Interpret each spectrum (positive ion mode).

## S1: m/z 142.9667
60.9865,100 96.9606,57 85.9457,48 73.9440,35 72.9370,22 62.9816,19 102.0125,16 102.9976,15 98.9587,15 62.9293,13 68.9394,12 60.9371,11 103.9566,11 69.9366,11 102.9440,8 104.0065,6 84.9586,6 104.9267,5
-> Reads as inorganic or metal-containing ion. Confidence 0.80. It comes off at 23.7 min.

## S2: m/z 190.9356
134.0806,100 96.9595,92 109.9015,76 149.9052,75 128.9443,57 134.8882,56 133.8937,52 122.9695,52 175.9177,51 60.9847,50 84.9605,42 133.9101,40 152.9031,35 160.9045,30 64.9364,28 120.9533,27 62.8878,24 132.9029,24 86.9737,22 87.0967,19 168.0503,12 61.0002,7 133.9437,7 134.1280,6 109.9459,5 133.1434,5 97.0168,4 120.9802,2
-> Reads as inorganic or metal-containing ion. Confidence 0.65. It comes off at 23.8 min.

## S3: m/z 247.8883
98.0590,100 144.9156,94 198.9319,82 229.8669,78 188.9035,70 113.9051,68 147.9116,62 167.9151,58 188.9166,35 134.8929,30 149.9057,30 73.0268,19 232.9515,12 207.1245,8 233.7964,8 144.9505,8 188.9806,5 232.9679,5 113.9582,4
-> Reads as inorganic or metal-containing ion. Confidence 0.65. It comes off at 23.8 min.

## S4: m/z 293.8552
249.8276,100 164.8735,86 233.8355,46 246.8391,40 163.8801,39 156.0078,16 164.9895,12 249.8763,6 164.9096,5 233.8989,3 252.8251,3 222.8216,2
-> Reads as inorganic or metal-containing ion. Confidence 0.65. It comes off at 23.7 min.

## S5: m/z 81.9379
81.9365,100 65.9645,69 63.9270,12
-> Reads as inorganic or metal-containing ion. A better scan would help confirm this. Confidence 0.78. It comes off at 23.7 min.

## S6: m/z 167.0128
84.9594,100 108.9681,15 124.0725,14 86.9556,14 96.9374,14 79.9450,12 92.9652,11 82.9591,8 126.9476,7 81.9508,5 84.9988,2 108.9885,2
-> Reads as inorganic or metal-containing ion. Confidence 0.65. It comes off at 23.4 min.

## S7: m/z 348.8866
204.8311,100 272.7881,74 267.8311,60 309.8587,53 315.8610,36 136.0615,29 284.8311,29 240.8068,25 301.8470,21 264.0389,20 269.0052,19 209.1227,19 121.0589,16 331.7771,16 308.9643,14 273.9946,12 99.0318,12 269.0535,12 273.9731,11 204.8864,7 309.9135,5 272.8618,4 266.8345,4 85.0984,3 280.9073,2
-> Reads as inorganic or metal-containing ion. Confidence 0.65. It comes off at 23.5 min.

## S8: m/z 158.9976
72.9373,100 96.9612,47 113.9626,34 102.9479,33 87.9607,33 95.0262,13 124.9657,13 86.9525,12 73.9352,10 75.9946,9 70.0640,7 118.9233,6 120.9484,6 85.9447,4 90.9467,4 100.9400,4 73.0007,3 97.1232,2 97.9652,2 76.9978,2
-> Reads as inorganic or metal-containing ion. Confidence 0.80. It comes off at 23.5 min.

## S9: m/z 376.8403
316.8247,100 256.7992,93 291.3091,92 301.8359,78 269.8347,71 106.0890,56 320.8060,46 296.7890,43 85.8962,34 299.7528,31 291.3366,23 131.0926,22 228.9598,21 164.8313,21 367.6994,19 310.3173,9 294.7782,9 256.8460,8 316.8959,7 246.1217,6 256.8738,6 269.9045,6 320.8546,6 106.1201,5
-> Reads as inorganic or metal-containing ion. Confidence 0.65. It comes off at 23.9 min.

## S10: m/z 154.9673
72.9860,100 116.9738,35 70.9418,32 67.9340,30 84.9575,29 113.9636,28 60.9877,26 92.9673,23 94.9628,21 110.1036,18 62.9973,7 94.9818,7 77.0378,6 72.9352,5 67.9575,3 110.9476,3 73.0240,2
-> Reads as inorganic or metal-containing ion. Confidence 0.65. It comes off at 23.6 min.

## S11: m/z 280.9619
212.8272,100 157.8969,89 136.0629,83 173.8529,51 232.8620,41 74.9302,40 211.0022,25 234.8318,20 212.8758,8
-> Reads as inorganic or metal-containing ion. Confidence 0.65. It comes off at 23.9 min.

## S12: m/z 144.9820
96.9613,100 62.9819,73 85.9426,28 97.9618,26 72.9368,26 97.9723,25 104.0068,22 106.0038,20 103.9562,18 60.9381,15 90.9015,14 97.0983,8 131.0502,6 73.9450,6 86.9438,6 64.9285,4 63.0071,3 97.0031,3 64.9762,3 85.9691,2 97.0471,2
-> Reads as inorganic or metal-containing ion. Confidence 0.80. It comes off at 23.7 min.

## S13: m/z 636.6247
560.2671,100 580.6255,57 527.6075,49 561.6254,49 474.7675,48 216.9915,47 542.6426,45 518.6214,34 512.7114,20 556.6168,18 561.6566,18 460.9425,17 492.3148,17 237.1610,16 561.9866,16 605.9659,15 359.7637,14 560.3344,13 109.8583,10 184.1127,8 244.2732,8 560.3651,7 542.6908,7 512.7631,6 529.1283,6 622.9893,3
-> Reads as inorganic or metal-containing ion. Confidence 0.65. It comes off at 23.9 min.

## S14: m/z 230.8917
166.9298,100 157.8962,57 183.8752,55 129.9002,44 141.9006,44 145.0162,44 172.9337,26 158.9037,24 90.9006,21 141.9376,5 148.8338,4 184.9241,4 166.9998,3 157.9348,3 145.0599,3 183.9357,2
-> Reads as inorganic or metal-containing ion. Confidence 0.65. It comes off at 23.7 min.

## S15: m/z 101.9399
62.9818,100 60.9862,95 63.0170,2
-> Reads as inorganic or metal-containing ion. A better scan would help confirm this. Confidence 0.78. It comes off at 23.8 min.

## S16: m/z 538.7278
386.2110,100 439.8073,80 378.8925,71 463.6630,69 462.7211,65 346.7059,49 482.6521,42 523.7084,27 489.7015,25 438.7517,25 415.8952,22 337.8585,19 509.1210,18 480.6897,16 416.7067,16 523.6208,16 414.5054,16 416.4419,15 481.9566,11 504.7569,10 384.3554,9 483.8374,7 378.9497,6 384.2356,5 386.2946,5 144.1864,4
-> Reads as inorganic or metal-containing ion. Confidence 0.65. It comes off at 23.4 min.

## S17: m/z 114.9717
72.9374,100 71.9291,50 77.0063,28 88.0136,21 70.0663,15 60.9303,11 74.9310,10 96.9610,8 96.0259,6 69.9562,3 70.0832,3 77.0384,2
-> Reads as inorganic or metal-containing ion. A better scan would help confirm this. Confidence 0.59. It comes off at 23.9 min.

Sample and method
Species: Homo sapiens
Acquired on: 6540 Q-TOF LC/MS
Study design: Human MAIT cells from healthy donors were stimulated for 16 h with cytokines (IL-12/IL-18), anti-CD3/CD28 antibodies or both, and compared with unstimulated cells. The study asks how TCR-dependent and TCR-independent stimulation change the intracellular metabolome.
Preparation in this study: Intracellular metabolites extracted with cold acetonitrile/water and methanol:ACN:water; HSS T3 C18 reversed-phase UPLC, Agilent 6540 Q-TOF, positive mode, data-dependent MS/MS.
Time: 16 h
Treatment: IL-12/IL-18 plus anti-CD3/CD28
Material: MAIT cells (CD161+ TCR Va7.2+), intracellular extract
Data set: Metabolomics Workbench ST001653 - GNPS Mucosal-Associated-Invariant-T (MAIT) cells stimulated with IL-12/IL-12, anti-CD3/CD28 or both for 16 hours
